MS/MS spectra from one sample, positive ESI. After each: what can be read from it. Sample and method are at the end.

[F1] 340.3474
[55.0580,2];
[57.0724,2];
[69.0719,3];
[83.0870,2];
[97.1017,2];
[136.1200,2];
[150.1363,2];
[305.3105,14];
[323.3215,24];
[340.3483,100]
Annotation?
Best ion formula, uncertain: C22H44NO+. The selected precursor is its M+2 isotope peak. Retention time: 4.4 min.

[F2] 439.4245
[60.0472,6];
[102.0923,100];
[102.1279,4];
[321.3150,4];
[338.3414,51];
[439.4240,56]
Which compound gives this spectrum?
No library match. Candidate ion formulas, none certain: C27H55N2O2+ (86% of fragment height). The first would be C27H54N2O2 as [M+H]+. Assuming C27H55N2O2+: assigned ions: 338.3414 C22H44NO+, 321.3150 C22H41O+, 102.1279 C6H16N+, 102.0923 C5H12NO+. Retention time: 4.5 min.

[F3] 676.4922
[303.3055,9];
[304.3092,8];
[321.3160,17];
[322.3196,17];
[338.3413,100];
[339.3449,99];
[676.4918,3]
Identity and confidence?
Likely formula C36H70NO8P ([M+H]+, ion C36H71NO8P+). Likely class: Glycerophospholipids. Retention time: 4.5 min.
Fragment ions: m/z 303.3055 C22H39+ | m/z 321.3160 C22H41O+ | m/z 338.3413 C22H44NO+ | m/z 676.4918 C36H71NO8P+ (precursor)

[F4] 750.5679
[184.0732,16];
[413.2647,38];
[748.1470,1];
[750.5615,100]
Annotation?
Best ion formula, uncertain: C40H81NO9P+. Likely class: Glycerophospholipids. Retention time: 4.6 min.
Fragment ions: m/z 184.0732 C5H15NO4P+ | m/z 413.2647 C19H42O7P+ | m/z 750.5615 C40H81NO9P+ (precursor)

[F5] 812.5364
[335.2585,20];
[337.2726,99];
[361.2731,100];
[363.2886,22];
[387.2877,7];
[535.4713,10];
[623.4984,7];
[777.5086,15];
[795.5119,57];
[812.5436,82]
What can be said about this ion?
Best ion formula, uncertain: C44H79NO10P+. Retention time: 4.6 min.
Fragment ions: m/z 335.2585 C21H35O3+ | m/z 337.2726 C21H37O3+ | m/z 361.2731 C23H37O3+ | m/z 363.2886 C23H39O3+ | m/z 387.2877 C25H39O3+ | m/z 535.4713 C34H63O4+ | m/z 777.5086 C44H74O9P+ | m/z 795.5119 C44H76O10P+ | m/z 812.5436 C44H79NO10P+ (precursor)

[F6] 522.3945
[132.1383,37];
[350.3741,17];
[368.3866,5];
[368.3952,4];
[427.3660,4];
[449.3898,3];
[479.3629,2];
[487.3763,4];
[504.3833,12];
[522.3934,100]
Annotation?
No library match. No confident formula. Precursor loses H2O to 504.3833. Fragments with one fitting formula: 132.1383 C7H18NO+. Retention time: 4.7 min.

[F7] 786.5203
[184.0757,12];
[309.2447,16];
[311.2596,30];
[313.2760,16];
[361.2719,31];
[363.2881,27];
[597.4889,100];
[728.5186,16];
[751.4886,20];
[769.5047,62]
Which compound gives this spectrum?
Best ion formula, uncertain: C42H77NO10P+. This scan alone may not settle the call. Retention time: 4.7 min.
Fragment ions: m/z 184.0757 C12H10NO+ | m/z 309.2447 C22H31N+• | m/z 313.2760 C22H35N+• | m/z 361.2719 C23H37O3+ | m/z 363.2881 C23H39O3+ | m/z 597.4889 C39H65O4+ | m/z 728.5186 C40H75NO8P+ | m/z 751.4886 C42H72O9P+ | m/z 769.5047 C42H74O10P+

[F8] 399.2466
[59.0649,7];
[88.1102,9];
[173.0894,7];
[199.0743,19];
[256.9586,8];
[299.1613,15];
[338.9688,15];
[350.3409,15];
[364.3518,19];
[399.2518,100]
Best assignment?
Best ion formula, uncertain: C18H40O7P+. This scan alone may not settle the call. Retention time: 4.7 min.

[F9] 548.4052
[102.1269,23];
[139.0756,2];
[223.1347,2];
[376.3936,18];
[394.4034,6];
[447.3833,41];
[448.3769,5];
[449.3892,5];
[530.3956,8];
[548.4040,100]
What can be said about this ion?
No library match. No confident formula. Precursor loses H2O to 530.3956. Fragments with one fitting formula: 102.1269 C6H16N+. Retention time: 4.8 min.

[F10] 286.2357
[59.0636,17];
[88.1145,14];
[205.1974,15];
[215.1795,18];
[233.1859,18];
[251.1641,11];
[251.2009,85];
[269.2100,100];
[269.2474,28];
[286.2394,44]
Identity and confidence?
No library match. Candidate ion formulas, none certain: C16H32NO3+ (47% of fragment height). The first would be C16H31NO3 as [M+H]+. Assuming C16H32NO3+: peaks explained: 269.2100 C16H29O3+, 251.2009 C16H27O2+, 215.1795 C16H23+. Precursor loses NH3 to 269.2100. Retention time: 4.8 min.

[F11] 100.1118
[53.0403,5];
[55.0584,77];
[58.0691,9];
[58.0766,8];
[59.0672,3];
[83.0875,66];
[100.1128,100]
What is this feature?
Best ion formula, uncertain: C6H14N+. This spectrum alone may not be enough to confirm it. Retention time: 4.9 min.

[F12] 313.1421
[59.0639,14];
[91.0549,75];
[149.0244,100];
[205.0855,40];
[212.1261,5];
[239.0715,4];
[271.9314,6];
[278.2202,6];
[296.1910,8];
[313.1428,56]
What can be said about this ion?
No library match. Candidate ion formulas, none certain: C14H22ClN4O2+ (61% of fragment height). Fragments with one fitting formula: 91.0549 C7H7+. Possible markers: 91.0549 (benzyl or tropylium). Retention time: 5.0 min.

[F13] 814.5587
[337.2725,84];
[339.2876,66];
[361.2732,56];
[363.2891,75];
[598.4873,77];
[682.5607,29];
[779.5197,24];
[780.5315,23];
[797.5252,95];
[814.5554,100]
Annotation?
Ion formula C44H81NO10P+; adduct and structure open. Likely class: Glycerophospholipids. Retention time: 5.1 min.
Fragment ions: m/z 337.2725 C21H37O3+ | m/z 339.2876 C21H39O3+ | m/z 361.2732 C23H37O3+ | m/z 363.2891 C23H39O3+ | m/z 682.5607 C40H76NO7+ | m/z 779.5197 C44H76O9P+ | m/z 780.5315 C44H77O9P+• | m/z 814.5554 C44H81NO10P+ (precursor)

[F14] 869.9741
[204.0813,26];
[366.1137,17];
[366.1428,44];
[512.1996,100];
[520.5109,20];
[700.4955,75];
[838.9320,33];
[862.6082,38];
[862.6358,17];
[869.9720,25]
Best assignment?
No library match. No confident formula. Precursor loses CH5N to 838.9320. Retention time: 5.1 min.

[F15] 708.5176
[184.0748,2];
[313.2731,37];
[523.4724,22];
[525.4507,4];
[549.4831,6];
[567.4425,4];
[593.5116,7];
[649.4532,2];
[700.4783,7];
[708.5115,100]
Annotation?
Likely formula C37H74NO9P ([M+H]+, ion C37H75NO9P+). Retention time: 5.1 min.
Fragment ions: m/z 184.0748 C12H10NO+ | m/z 313.2731 C19H37O3+ | m/z 523.4724 C33H63O4+ | m/z 525.4507 C32H61O5+ | m/z 708.5115 C37H75NO9P+ (precursor)

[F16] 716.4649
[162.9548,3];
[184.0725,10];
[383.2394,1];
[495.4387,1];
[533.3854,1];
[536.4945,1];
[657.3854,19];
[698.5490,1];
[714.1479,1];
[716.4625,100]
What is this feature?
A weak lead: PC 28:0, C36H72NO8P, [M+K]+. Retention time: 5.1 min.
Fragment ions: m/z 162.9548 C2H5KO4P+ | m/z 657.3854 C33H63KO8P+ | m/z 716.4625 C36H72KNO8P+ (precursor)

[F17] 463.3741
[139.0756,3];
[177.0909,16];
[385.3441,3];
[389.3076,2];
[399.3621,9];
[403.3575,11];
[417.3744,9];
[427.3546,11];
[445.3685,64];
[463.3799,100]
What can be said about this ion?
Likely formula C29H50O4 ([M+H]+, ion C29H51O4+). Retention time: 5.2 min.
Fragment ions: m/z 139.0756 C8H11O2+ | m/z 177.0909 C11H13O2+ | m/z 385.3441 C27H45O+ | m/z 399.3621 C28H47O+ | m/z 403.3575 C27H47O2+ | m/z 417.3744 C28H49O2+ | m/z 427.3546 C29H47O2+ | m/z 445.3685 C29H49O3+ | m/z 463.3799 C29H51O4+ (precursor)
Ranked candidates for C29H50O4 [M+H]+: CC1=C(C)C(=O)C2(CCC(C)(O)CCCC(C)CCCC(C)CCCC(C)C)OC2(C)C1=O (12%) | Alpha-Tocospiro A, CC(=O)C1(O)C(C)=C(C)C(=O)C12CCC(C)(CCCC(C)CCCC(C)CCCC(C)C)O2 (11%) | CC1=C(CCC(C)(O)CCCC(C)CCCC(C)CCCC(C)C)C(=O)C2(C)OC2(C)C1=O (11%) | CC(=O)C12OC(C)(CCCC(C)CCCC(C)CCCC(C)C)CCC1(O)C(=O)C(C)=C2C (5%) | CC1=C2CCC(C)(CCCC(C)CCCC(C)CCCC(C)C)OC23OC3(C)C(C)(O)C1=O (3%) | other (58%)

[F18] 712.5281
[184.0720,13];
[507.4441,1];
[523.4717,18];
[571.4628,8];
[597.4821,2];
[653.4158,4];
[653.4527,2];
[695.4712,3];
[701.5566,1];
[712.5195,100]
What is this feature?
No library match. Candidate ion formulas, none certain: C40H75NO7P+ (72% of fragment height). The first would be C40H74NO7P as [M+H]+. Assuming C40H75NO7P+: fragment formulas: 653.4527 C37H66O7P+, 523.4717 C33H63O4+, 184.0720 C5H15NO4P+. Precursor loses C3H9N to 653.4527. Retention time: 5.2 min.

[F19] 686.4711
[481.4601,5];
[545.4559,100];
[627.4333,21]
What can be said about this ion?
A weak lead: PE 30:0, C35H70NO8P, [M+Na]+. Retention time: 5.6 min.
Fragment ions: m/z 481.4601 C31H61O3+

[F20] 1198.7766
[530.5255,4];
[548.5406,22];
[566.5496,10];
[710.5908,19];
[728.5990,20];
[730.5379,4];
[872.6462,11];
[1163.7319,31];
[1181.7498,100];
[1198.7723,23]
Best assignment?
Likely formula C59H108N2O21 ([M+NH4]+, ion C59H112N3O21+). Likely class: Sphingolipids. Retention time: 5.6 min.
Fragment ions: m/z 728.5990 C42H82NO8+ | m/z 730.5379 C35H76N3O12+ | m/z 1163.7319 C59H107N2O20+ | m/z 1181.7498 C59H109N2O21+ | m/z 1198.7723 C59H112N3O21+ (precursor)
Ranked candidates for C59H108N2O21 [M+NH4]+: GM3 d18:1/18:0, CCCCCCCCCCCCCC=CC(O)C(COC1OC(CO)C(OC2OC(CO)C(O)C(OC3(C(=O)O)CC(O)C(NC(C)=O)C(C(O)C(O)CO)O3)C2O)C(O)C1O)NC(=O)CCCCCCCCCCCCCCCCC (28%) | GM3 d20:0/16:1, CCCCCCCCCC=CCCCCC(=O)NC(COC1OC(CO)C(OC2OC(CO)C(O)C(OC3(C(=O)O)CC(O)C(NC(C)=O)C(C(O)C(O)CO)O3)C2O)C(O)C1O)C(O)CCCCCCCCCCCCCCCCC (9%) | CCCCCCCCCCCCCC=CC(O)C(COC1OC(CO)C(OC2OC(COC3(C(=O)O)CC(O)C(NC(C)=O)C(C(O)C(O)CO)O3)C(O)C(O)C2O)C(O)C1O)NC(=O)CCCCCCCCCCCCCCCCC (5%) | CCCCCCCCCCCCCC=CC(O)C(COC1OC(CO)C(OC2OC(CO)C(O)C(OC3C(C(=O)O)OC(C(O)C(O)CO)C(NC(C)=O)C3O)C2O)C(O)C1O)NC(=O)CCCCCCCCCCCCCCCCC (4%) | other (54%)

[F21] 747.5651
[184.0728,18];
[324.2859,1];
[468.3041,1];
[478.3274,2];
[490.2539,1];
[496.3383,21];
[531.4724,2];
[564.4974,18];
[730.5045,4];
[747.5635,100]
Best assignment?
A weak lead: PC 32:2, C40H76NO8P, [M+NH4]+. This ion alone may not settle the call. Retention time: 5.6 min.
Fragment ions: m/z 184.0728 C5H15NO4P+ | m/z 478.3274 C24H49NO6P+ | m/z 496.3383 C24H51NO7P+ | m/z 531.4724 C30H63N2O5+ | m/z 564.4974 C35H66NO4+ | m/z 747.5635 C40H80N2O8P+ (precursor)

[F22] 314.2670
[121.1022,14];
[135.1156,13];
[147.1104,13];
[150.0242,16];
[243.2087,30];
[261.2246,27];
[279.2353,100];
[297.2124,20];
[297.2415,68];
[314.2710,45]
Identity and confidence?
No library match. No confident formula. Precursor loses NH3 to 297.2415. Retention time: 5.7 min.

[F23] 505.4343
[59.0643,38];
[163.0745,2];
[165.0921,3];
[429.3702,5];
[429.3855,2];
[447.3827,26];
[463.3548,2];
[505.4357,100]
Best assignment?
Best ion formula, uncertain: C31H57N2O3+. This ion alone may not settle the call. Retention time: 5.7 min.

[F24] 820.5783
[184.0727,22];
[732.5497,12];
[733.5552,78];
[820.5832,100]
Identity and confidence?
Best ion formula, uncertain: C47H83NO8P+. Retention time: 6.0 min.

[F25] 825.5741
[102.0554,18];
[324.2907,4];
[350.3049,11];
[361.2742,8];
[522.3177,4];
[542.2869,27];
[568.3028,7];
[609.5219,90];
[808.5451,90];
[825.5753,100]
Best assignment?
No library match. No confident formula. Precursor loses NH3 to 808.5451. Fragments with one fitting formula: 102.0554 C4H8NO2+. Retention time: 6.0 min.

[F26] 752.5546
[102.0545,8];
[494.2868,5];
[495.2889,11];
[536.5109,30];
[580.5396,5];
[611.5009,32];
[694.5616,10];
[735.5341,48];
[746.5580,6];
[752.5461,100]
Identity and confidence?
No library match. Candidate ion formulas, none certain: C45H74N3O6+ (79% of fragment height). Fragments with one fitting formula: 102.0545 C4H8NO2+. Retention time: 6.3 min.

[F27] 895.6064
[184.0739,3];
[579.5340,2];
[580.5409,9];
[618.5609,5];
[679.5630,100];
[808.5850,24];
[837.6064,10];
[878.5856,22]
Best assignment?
Best ion formula, uncertain: C48H88NaO13+. This ion alone may not settle the call. Retention time: 6.4 min.

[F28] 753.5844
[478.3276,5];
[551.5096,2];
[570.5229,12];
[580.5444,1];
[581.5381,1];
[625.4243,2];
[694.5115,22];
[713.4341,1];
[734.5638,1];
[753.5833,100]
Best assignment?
Likely formula C41H83N2O6P ([M+Na]+, ion C41H83N2NaO6P+). Retention time: 6.5 min.
Fragment ions: m/z 694.5115 C38H74NNaO6P+ | m/z 753.5833 C41H83N2NaO6P+ (precursor)

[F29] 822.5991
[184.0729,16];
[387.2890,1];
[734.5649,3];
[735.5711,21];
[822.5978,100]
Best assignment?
Ion formula C47H85NO8P+; adduct and structure open. Retention time: 6.5 min.

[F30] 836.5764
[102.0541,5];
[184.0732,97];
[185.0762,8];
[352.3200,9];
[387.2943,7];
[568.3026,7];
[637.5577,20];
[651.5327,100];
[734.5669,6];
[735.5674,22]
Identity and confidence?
Best ion formula, uncertain: C47H83NO9P+. Retention time: 6.5 min.
Fragment ions: m/z 102.0541 C4H8NO2+ | m/z 184.0732 C5H15NO4P+ | m/z 352.3200 C22H42NO2+ | m/z 568.3026 C29H47NO8P+ | m/z 735.5674 C44H80O6P+

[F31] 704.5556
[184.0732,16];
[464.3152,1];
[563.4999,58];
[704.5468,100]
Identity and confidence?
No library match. Candidate ion formulas, none certain: C39H79NO7P+ (94% of fragment height). Retention time: 6.5 min.

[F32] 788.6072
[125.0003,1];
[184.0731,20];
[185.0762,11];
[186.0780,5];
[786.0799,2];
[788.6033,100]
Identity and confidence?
Ion formula C44H85NO8P+; adduct and structure open. Likely class: Glycerophospholipids. The selected precursor is its M+2 isotope peak. Retention time: 6.7 min.

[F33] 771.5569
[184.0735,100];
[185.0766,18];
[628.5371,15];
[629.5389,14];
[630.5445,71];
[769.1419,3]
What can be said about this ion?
Best ion formula, uncertain: C42H80N2O8P+. Retention time: 6.7 min.
Fragment ions: m/z 184.0735 C5H15NO4P+ | m/z 630.5445 C40H72NO4+

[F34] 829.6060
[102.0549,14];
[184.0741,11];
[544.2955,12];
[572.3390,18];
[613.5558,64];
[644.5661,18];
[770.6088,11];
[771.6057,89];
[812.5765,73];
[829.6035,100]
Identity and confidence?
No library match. No confident formula. Precursor loses NH3 to 812.5765. Fragments with one fitting formula: 102.0549 C4H8NO2+. Retention time: 6.7 min.

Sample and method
Organism or sample type: Homo sapiens
Sample: genotype: ACADM knockdown (shACADM6); material: cultured cells; strain: GSC 8-11
Dataset: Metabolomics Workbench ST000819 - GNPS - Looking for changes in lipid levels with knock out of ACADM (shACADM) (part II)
